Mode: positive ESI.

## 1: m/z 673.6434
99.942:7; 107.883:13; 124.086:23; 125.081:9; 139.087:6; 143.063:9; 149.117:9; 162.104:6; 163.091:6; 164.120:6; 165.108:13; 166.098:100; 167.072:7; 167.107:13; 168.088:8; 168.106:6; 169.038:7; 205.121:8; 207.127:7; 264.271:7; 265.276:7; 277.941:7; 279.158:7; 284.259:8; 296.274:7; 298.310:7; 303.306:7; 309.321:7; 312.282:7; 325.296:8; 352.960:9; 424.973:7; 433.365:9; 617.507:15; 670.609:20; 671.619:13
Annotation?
Low-mass fragments fit 167.107 C10H15O2+, 149.117 C7H17O3+, 139.087 C7H11N2O+. RT = 766 s

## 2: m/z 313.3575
46.989:9; 93.074:8; 95.086:11 (C7H11+); 97.992:7; 104.987:9; 105.075:8; 108.050:10; 119.085:12; 123.125:7; 127.058:9; 127.083:7; 135.083:9; 136.009:9; 136.929:10; 145.104:16; 147.116:8; 154.939:8; 157.104:8; 158.095:8; 186.112:9; 191.130:7; 197.153:8; 210.152:10; 211.139:7; 212.933:8; 223.138:8; 251.169:10; 253.198:11; 258.057:8; 258.105:10; 266.293:9; 268.178:8; 295.183:8; 296.331:100 (C20H42N+ loss of NH3); 297.332:22; 298.340:22
What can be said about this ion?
Ion formula probably C20H45N2+. Class: Organonitrogen compounds. Estimated probability 0.78. RT = 394 s

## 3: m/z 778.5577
104.991:5; 106.049:5; 146.979:14 (C3HNO6+•); 184.035:4; 184.072:100 (C5H15NO4P+); 185.078:5; 192.010:4; 200.016:5; 204.087:5 (C8H14NO5+); 206.011:5; 233.214:5; 304.257:4; 307.298:5 (C21H39O+); 309.158:4; 336.247:4; 341.369:5; 349.304:4; 376.244:4; 377.292:4; 389.318:5; 469.296:5; 597.461:5 (C35H66O5P+); 599.494:8; 619.508:5; 626.013:5; 634.587:6; 636.551:4; 640.586:4 (C39H78NO5+); 642.417:6; 697.472:4; 719.454:7; 721.450:5; 723.497:6; 724.490:4; 760.551:5 (C41H79NO9P+ loss of H2O); 776.674:5
What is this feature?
Tentatively the lipid PS 35:0 (C41H80NO10P, [M+H]+). Estimated probability 0.57. RT = 522 s

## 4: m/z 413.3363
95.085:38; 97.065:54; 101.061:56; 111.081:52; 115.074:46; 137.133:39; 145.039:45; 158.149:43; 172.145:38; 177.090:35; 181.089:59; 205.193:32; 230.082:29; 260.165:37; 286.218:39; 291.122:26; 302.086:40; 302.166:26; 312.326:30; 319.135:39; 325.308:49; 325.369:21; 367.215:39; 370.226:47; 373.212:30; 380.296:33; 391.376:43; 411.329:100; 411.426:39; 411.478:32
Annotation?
Low-mass fragments fit 137.133 C10H17+, 111.081 C7H11O+, 95.085 C7H11+. RT = 647 s

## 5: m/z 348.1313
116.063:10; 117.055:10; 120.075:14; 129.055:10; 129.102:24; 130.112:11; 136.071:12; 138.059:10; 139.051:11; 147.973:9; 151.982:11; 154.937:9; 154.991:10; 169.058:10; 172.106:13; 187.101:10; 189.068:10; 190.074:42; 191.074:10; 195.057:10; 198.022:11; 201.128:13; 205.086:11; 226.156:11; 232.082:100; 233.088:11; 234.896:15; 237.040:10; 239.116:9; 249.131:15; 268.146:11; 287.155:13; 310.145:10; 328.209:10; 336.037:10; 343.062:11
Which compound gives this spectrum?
Low-mass fragments fit 129.055 C6H9O3+, 117.055 C5H9O3+. RT = 155 s

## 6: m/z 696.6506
75.899:5; 117.072:5; 145.116:4; 160.126:4; 168.137:5; 176.098:5; 177.054:4; 184.076:4; 186.082:5; 227.024:6; 239.101:8; 284.272:4; 311.293:100 (C20H39O2+); 311.358:4; 312.298:8; 312.351:4; 313.303:6; 314.695:4; 333.208:4; 347.276:5; 349.242:5; 351.165:4; 361.154:4; 424.898:5; 441.379:5; 447.286:4; 455.316:4; 558.483:6; 630.590:4; 631.578:4; 631.623:4; 632.702:4; 652.804:5; 659.469:4; 694.643:7; 696.650:27 (C43H86NO5+ precursor)
What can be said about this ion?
Ion formula probably C43H86NO5+. Estimated probability 0.89. RT = 573 s.
Chance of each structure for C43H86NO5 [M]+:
- 0.29 2-hydroxyethyl-methyl-bis(2-octadecanoyloxyethyl)azanium, CCCCCCCCCCCCCCCCCC(=O)OCC[N+](C)(CCO)CCOC(=O)CCCCCCCCCCCCCCCCC
- 0.71 not listed

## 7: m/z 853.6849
120.965:10; 161.129:12 (C7H17N2O2+); 183.963:11 (C2H3NO7P+); 184.074:100 (C5H15NO4P+); 185.089:12; 214.064:13; 221.062:12; 225.222:14 (C15H29O+); 252.080:11; 279.194:11 (C17H27O3+); 307.191:12; 333.299:12 (C19H41O4+); 373.144:11; 375.307:12; 405.290:12; 412.994:12; 431.368:11 (C32H47+); 437.358:12; 460.397:12; 489.487:11; 522.603:30; 523.610:11; 549.482:16; 551.506:11; 575.484:13; 576.892:16; 577.526:14; 658.638:16; 725.489:11; 738.540:15 (C42H77NO7P+); 782.543:16; 782.587:15 (C44H83N2O7P+•); 784.576:10; 792.608:15 (C46H85N2O6P+•); 849.732:11; 851.670:13
Identity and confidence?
Ion formula probably C49H94N2O7P+. RT = 585 s

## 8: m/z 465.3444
88.941:6; 98.984:5 (H4O4P+); 104.106:10 (C5H14NO+); 105.105:6; 119.085:6 (C9H11+); 124.999:10; 139.070:5; 139.112:5 (C9H15O+); 142.936:5; 143.086:6 (C11H11+); 145.064:4 (C10H9O+); 149.063:6; 155.115:7; 173.135:5; 184.074:100 (C5H15NO4P+); 185.080:13; 189.104:6; 193.055:5; 200.903:5; 205.120:5; 264.247:5; 264.271:5; 265.278:7; 282.279:8 (C18H36NO+); 283.923:5; 287.047:8; 291.235:4; 294.961:5; 297.047:4; 309.078:6; 310.177:5 (C13H29NO5P+); 311.196:5 (C14H32O5P+); 318.182:4; 323.051:6; 323.183:6; 337.244:5
Which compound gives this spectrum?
Ion formula probably C23H50N2O5P+. Estimated probability 0.81. RT = 323 s

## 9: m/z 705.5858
95.089:7; 98.062:6; 100.849:6; 111.083:7; 123.112:7; 153.168:7; 161.080:6; 184.073:100 (C5H15NO4P+); 185.075:6; 185.113:8; 193.193:7; 217.051:7; 223.067:8; 243.057:5; 244.124:6; 262.145:6 (C15H20NO3+); 264.275:6; 277.171:6; 283.307:7; 297.080:6; 326.281:6; 340.291:7; 354.319:6; 366.237:7; 429.093:6; 441.303:6; 454.495:6 (C30H64NO+); 466.004:7; 475.328:6; 563.540:17; 563.596:6; 566.552:7 (C36H72NO3+); 568.272:7; 579.994:6; 605.551:11; 608.576:7
Which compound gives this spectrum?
Tentatively the lipid SM 34:0;O2 (C39H81N2O6P, [M+H]+). A better scan would help confirm this. Estimated probability 0.57. RT = 558 s

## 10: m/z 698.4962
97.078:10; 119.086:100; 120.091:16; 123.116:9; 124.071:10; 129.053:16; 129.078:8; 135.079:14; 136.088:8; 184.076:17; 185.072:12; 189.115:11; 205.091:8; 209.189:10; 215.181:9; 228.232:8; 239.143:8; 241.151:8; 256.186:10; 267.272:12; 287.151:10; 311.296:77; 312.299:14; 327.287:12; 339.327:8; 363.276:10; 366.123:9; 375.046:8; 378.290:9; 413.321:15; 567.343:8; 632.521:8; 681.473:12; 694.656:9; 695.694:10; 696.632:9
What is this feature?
Low-mass fragments fit 123.116 C9H15+, 119.086 C9H11+. RT = 615 s

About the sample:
Source given for the study: Pseudomonas aeruginosa group
Acquired on: maXis
This injection: setting: pH 8; material: sputum culture in artificial CF medium; health: cystic fibrosis
Study: WinCF pH Experiments
Accession: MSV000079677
